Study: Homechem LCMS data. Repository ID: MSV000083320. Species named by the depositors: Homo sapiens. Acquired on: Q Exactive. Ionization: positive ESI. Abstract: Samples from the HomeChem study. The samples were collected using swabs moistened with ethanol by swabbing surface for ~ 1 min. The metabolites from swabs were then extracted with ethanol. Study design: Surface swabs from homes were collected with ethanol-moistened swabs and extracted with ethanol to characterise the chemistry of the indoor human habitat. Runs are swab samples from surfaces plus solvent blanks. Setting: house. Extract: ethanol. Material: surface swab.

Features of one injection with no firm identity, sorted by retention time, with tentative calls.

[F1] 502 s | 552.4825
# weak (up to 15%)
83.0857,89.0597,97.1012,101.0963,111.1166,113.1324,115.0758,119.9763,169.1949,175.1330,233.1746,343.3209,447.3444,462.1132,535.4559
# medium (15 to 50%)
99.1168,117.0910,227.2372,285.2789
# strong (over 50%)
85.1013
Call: Tentatively CCCCCCCCCCCCOCC(C)OCC(C)OCC(C)OCC(C)OCC(C)OCC(C)O or a related isomer (C30H62O7, [M+NH4]+). Class: Organooxygen compounds.
Ranked candidates for C30H62O7 [M+NH4]+: CCCCCCCCCCCCOCC(C)OCC(C)OCC(C)OCC(C)OCC(C)OCC(C)O, p=53% | something else, p=47%
Peaks: 285.2789 = C18H37O2+ | 227.2372 = C15H31O+ | 175.1330 = C9H19O3+ | 169.1949 = C12H25+ | 117.0910 = C6H13O2+ | 113.1324 = C8H17+ | 101.0963 = C6H13O+ | 99.1168 = C7H15+ | 97.1012 = C7H13+ | 85.1013 = C6H13+

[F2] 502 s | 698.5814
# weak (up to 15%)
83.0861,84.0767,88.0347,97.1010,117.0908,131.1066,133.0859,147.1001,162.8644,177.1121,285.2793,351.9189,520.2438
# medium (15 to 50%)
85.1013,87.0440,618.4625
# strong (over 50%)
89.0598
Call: Likely formula C37H76O10 ([M+NH4]+, ion C37H80NO10+).
Ranked candidates for C37H76O10 [M+NH4]+: CCCCCCCCCCCCCCOCC(C)OCC(C)OCC(C)OCC(C)OCC(C)OCCOCCOCCOCCO, p=10% | something else, p=90%
Peaks: 285.2793 = C18H37O2+ | 131.1066 = C7H15O2+ | 117.0908 = C6H13O2+ | 97.1010 = C7H13+ | 87.0440 = C4H7O2+ | 85.1013 = C6H13+ | 83.0861 = C6H11+

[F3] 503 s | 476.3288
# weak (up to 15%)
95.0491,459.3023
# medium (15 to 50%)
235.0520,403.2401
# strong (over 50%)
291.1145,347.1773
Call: Tentatively bis(2,4-ditert-butylphenyl) hydrogen phosphite, CC(C)(C)c1ccc(OP(O)Oc2ccc(C(C)(C)C)cc2C(C)(C)C)c(C(C)(C)C)c1 (C28H43O3P, [M+NH4]+). Class: Benzene and substituted derivatives.
Ranked candidates for C28H43O3P [M+NH4]+: bis(2,4-ditert-butylphenyl) hydrogen phosphite, CC(C)(C)c1ccc(OP(O)Oc2ccc(C(C)(C)C)cc2C(C)(C)C)c(C(C)(C)C)c1, p=57% | something else, p=43%
Peaks: 459.3023 = C28H44O3P+ (NH3 lost) | 403.2401 = C24H36O3P+ (C4H11N lost) | 347.1773 = C20H28O3P+ | 291.1145 = C16H20O3P+ | 235.0520 = C12H12O3P+

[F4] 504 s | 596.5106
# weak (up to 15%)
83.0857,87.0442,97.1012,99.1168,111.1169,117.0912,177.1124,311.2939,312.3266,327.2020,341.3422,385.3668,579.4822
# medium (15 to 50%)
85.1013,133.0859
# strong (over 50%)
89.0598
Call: Tentatively CCCCCCCCCCCCCCCCCCOCCOCCOCCOCCOCCOCCOCCO or a related isomer (C32H66O8, [M+NH4]+). Class: Organooxygen compounds.
Ranked candidates for C32H66O8 [M+NH4]+: CCCCCCCCCCCCCCCCCCOCCOCCOCCOCCOCCOCCOCCO, p=65% | something else, p=35%
Peaks: 579.4822 = C32H67O8+ (NH3 lost) | 327.2020 = C14H31O8+ | 117.0912 = C6H13O2+ | 97.1012 = C7H13+ | 87.0442 = C4H7O2+ | 85.1013 = C6H13+ | 83.0857 = C6H11+

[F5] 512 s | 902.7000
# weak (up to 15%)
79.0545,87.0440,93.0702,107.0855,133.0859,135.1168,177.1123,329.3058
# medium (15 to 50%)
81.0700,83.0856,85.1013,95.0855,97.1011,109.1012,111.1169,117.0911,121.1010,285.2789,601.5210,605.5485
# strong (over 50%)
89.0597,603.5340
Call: Best ion formula, uncertain: C54H97NO7P+. This spectrum alone may not be enough to confirm it.
Peaks: 605.5485 = C39H73O4+ | 603.5340 = C39H71O4+ | 329.3058 = C20H41O3+ | 285.2789 = C18H37O2+ | 135.1168 = C10H15+ | 121.1010 = C9H13+ | 117.0911 = C6H13O2+ | 111.1169 = C8H15+ | 109.1012 = C8H13+ | 107.0855 = C8H11+ | 97.1011 = C7H13+ | 95.0855 = C7H11+ | 93.0702 = C7H9+ | 87.0440 = C4H7O2+ | 85.1013 = C6H13+ | 83.0856 = C6H11+ | 81.0700 = C6H9+ | 79.0545 = C6H7+

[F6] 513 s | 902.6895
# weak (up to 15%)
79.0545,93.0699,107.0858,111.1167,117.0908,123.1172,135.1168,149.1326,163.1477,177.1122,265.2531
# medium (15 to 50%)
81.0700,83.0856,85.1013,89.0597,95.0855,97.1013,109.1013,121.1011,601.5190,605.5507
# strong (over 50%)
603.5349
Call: Fragments with one fitting formula: 149.1326 C11H17+, 135.1168 C10H15+, 123.1172 C9H15+, 121.1011 C9H13+, 117.0908 C6H13O2+, 111.1167 C8H15+, 109.1013 C8H13+, 107.0858 C8H11+, 97.1013 C7H13+, 95.0855 C7H11+, 93.0699 C7H9+, 89.0597 C4H9O2+, 85.1013 C6H13+, 83.0856 C6H11+, 81.0700 C6H9+, 79.0545 C6H7+. Possible markers: 89.0597 (polyethylene glycol unit).

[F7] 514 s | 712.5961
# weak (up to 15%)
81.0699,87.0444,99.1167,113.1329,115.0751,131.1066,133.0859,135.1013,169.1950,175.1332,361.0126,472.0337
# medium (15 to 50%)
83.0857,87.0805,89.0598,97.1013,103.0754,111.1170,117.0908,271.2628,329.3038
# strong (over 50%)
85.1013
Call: Likely formula C38H78O10 ([M+NH4]+, ion C38H82NO10+).
Ranked candidates for C38H78O10 [M+NH4]+: CCCCCCCCCCCCCCOCCOCCOCCOC(C)COC(C)COC(C)COC(C)COC(C)COC(C)CO (in silico), p=8% | CCCCCCCCCCCCCCOCC(C)OCC(C)OCC(C)OCC(C)OCC(C)OCC(C)OCCOCCOCCO, p=6% | something else, p=86%
Peaks: 329.3038 = C20H41O3+ | 271.2628 = C17H35O2+ | 175.1332 = C9H19O3+ | 169.1950 = C12H25+ | 135.1013 = C6H15O3+ | 131.1066 = C7H15O2+ | 117.0908 = C6H13O2+ | 115.0751 = C6H11O2+ | 113.1329 = C8H17+ | 111.1170 = C8H15+ | 103.0754 = C5H11O2+ | 99.1167 = C7H15+ | 97.1013 = C7H13+ | 87.0805 = C5H11O+ | 87.0444 = C4H7O2+ | 85.1013 = C6H13+ | 83.0857 = C6H11+ | 81.0699 = C6H9+

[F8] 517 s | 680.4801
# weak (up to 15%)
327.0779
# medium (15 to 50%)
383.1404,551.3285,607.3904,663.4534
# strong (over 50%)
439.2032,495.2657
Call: [M+NH4]+ of C42H63O4P, probably Tris(2,4-di-tert-butylphenyl)phosphate, CC(C)(C)c1ccc(OP(=O)(Oc2ccc(C(C)(C)C)cc2C(C)(C)C)Oc2ccc(C(C)(C)C)cc2C(C)(C)C)c(C(C)(C)C)c1. Class: Organic phosphoric acids and derivatives.
Ranked candidates for C42H63O4P [M+NH4]+: Tris(2,4-di-tert-butylphenyl)phosphate, CC(C)(C)c1ccc(OP(=O)(Oc2ccc(C(C)(C)C)cc2C(C)(C)C)Oc2ccc(C(C)(C)C)cc2C(C)(C)C)c(C(C)(C)C)c1, p=84% | something else, p=16%
Peaks: 663.4534 = C42H64O4P+ (NH3 lost) | 607.3904 = C38H56O4P+ (C4H11N lost) | 551.3285 = C34H48O4P+ | 495.2657 = C30H40O4P+ | 439.2032 = C26H32O4P+ | 383.1404 = C22H24O4P+ | 327.0779 = C18H16O4P+

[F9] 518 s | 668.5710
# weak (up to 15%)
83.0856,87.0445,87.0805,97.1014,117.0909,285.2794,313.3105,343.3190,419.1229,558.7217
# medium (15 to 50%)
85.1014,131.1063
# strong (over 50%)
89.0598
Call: Best ion formula, uncertain: C36H78NO9+.
Peaks: 343.3190 = C21H43O3+ | 313.3105 = C20H41O2+ | 285.2794 = C18H37O2+ | 131.1063 = C7H15O2+ | 117.0909 = C6H13O2+ | 97.1014 = C7H13+ | 87.0805 = C5H11O+ | 87.0445 = C4H7O2+ | 85.1014 = C6H13+ | 83.0856 = C6H11+

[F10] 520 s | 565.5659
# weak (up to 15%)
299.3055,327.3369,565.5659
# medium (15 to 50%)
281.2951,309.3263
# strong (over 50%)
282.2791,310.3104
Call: [M+H]+ of C36H72N2O2; probably N-[2-(hexadecanoylamino)ethyl]octadecanamide, CCCCCCCCCCCCCCCCCC(=O)NCCNC(=O)CCCCCCCCCCCCCCC or a near isomer.
Ranked candidates for C36H72N2O2 [M+H]+: N-[2-(hexadecanoylamino)ethyl]octadecanamide, CCCCCCCCCCCCCCCCCC(=O)NCCNC(=O)CCCCCCCCCCCCCCC, p=73% | something else, p=27%
Peaks: 565.5659 = C36H73N2O2+ precursor | 327.3369 = C20H43N2O+ | 310.3104 = C20H40NO+ | 309.3263 = C20H41N2+ | 299.3055 = C18H39N2O+ | 282.2791 = C18H36NO+ | 281.2951 = C18H37N2+

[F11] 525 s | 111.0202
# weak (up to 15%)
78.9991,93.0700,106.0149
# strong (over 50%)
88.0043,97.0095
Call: Best ion formula, uncertain: C2H8O3P+. A better scan would help confirm this. Much of the strong signal is not assigned to this ion.

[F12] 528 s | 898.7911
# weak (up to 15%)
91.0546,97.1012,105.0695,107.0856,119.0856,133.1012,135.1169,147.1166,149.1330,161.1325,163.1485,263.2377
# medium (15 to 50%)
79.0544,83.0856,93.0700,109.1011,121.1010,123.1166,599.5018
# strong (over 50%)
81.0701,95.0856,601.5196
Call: Best ion formula, uncertain: C57H104NO6+.
Peaks: 601.5196 = C39H69O4+ | 599.5018 = C39H67O4+ | 263.2377 = C18H31O+ | 163.1485 = C12H19+ | 161.1325 = C12H17+ | 149.1330 = C11H17+ | 147.1166 = C11H15+ | 135.1169 = C10H15+ | 133.1012 = C10H13+ | 123.1166 = C9H15+ | 121.1010 = C9H13+ | 119.0856 = C9H11+ | 109.1011 = C8H13+ | 107.0856 = C8H11+ | 105.0695 = C8H9+ | 97.1012 = C7H13+ | 95.0856 = C7H11+ | 93.0700 = C7H9+ | 91.0546 = C7H7+ | 83.0856 = C6H11+ | 81.0701 = C6H9+ | 79.0544 = C6H7+

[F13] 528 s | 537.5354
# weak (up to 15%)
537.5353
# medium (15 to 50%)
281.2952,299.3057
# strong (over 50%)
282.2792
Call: [M+H]+ of C34H68N2O2; probably N-[2-(hexadecanoylamino)ethyl]hexadecanamide, CCCCCCCCCCCCCCCC(=O)NCCNC(=O)CCCCCCCCCCCCCCC or a near isomer. Class: Fatty Acyls.
Ranked candidates for C34H68N2O2 [M+H]+: N-[2-(hexadecanoylamino)ethyl]hexadecanamide, CCCCCCCCCCCCCCCC(=O)NCCNC(=O)CCCCCCCCCCCCCCC, p=73% | 2-hexyl-N-[2-(2-hexyldecanoylamino)ethyl]decanamide, CCCCCCCCC(CCCCCC)C(=O)NCCNC(=O)C(CCCCCC)CCCCCCCC, p=4% | something else, p=23%
Peaks: 537.5353 = C34H69N2O2+ precursor | 299.3057 = C18H39N2O+ | 282.2792 = C18H36NO+ | 281.2952 = C18H37N2+

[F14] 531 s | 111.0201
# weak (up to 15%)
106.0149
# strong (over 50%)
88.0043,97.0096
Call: Best ion formula, uncertain: C2H8O3P+. A better scan would help confirm this. Much of the strong signal is not assigned to this ion.

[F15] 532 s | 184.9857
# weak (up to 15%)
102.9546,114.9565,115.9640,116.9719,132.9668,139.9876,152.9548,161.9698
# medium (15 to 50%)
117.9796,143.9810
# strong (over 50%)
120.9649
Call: Likely inorganic or metal-containing ion.

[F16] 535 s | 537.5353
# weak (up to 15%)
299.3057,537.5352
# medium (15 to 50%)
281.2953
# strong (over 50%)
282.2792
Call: [M+H]+ of C34H68N2O2; probably N-[2-(hexadecanoylamino)ethyl]hexadecanamide, CCCCCCCCCCCCCCCC(=O)NCCNC(=O)CCCCCCCCCCCCCCC or a near isomer. Class: Fatty Acyls.
Ranked candidates for C34H68N2O2 [M+H]+: N-[2-(hexadecanoylamino)ethyl]hexadecanamide, CCCCCCCCCCCCCCCC(=O)NCCNC(=O)CCCCCCCCCCCCCCC, p=73% | 2-hexyl-N-[2-(2-hexyldecanoylamino)ethyl]decanamide, CCCCCCCCC(CCCCCC)C(=O)NCCNC(=O)C(CCCCCC)CCCCCCCC, p=4% | something else, p=23%
Peaks: 537.5352 = C34H69N2O2+ precursor | 299.3057 = C18H39N2O+ | 282.2792 = C18H36NO+ | 281.2953 = C18H37N2+

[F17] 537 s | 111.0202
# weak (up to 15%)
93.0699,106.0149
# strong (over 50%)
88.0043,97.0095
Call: Best ion formula, uncertain: C2H8O3P+. A better scan would help confirm this. Much of the strong signal is not assigned to this ion.

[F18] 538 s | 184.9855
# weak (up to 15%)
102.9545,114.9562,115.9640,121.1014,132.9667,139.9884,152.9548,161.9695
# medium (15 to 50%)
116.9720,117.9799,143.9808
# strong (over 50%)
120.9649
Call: Likely inorganic or metal-containing ion.

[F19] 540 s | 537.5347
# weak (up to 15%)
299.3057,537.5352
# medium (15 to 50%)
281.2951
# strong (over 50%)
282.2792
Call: [M+H]+ of C34H68N2O2; probably N-[2-(hexadecanoylamino)ethyl]hexadecanamide, CCCCCCCCCCCCCCCC(=O)NCCNC(=O)CCCCCCCCCCCCCCC or a near isomer.
Ranked candidates for C34H68N2O2 [M+H]+: N-[2-(hexadecanoylamino)ethyl]hexadecanamide, CCCCCCCCCCCCCCCC(=O)NCCNC(=O)CCCCCCCCCCCCCCC, p=73% | 2-hexyl-N-[2-(2-hexyldecanoylamino)ethyl]decanamide, CCCCCCCCC(CCCCCC)C(=O)NCCNC(=O)C(CCCCCC)CCCCCCCC, p=4% | something else, p=23%
Peaks: 537.5352 = C34H69N2O2+ precursor | 299.3057 = C18H39N2O+ | 282.2792 = C18H36NO+ | 281.2951 = C18H37N2+

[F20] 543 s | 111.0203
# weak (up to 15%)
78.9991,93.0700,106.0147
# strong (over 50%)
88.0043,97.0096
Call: Best ion formula, uncertain: C2H8O3P+. A better scan would help confirm this. Much of the strong signal is not assigned to this ion.

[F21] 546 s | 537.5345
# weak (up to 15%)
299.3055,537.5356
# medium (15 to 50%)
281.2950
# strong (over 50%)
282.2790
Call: [M+H]+ of C34H68N2O2; probably N-[2-(hexadecanoylamino)ethyl]hexadecanamide, CCCCCCCCCCCCCCCC(=O)NCCNC(=O)CCCCCCCCCCCCCCC or a near isomer. Class: Fatty Acyls.
Ranked candidates for C34H68N2O2 [M+H]+: N-[2-(hexadecanoylamino)ethyl]hexadecanamide, CCCCCCCCCCCCCCCC(=O)NCCNC(=O)CCCCCCCCCCCCCCC, p=73% | 2-hexyl-N-[2-(2-hexyldecanoylamino)ethyl]decanamide, CCCCCCCCC(CCCCCC)C(=O)NCCNC(=O)C(CCCCCC)CCCCCCCC, p=4% | something else, p=23%
Peaks: 537.5356 = C34H69N2O2+ precursor | 299.3055 = C18H39N2O+ | 282.2790 = C18H36NO+ | 281.2950 = C18H37N2+

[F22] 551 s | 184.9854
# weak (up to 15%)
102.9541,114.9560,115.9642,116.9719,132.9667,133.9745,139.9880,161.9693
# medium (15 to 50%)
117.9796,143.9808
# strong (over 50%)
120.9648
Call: Likely inorganic or metal-containing ion. A better scan would help confirm this.
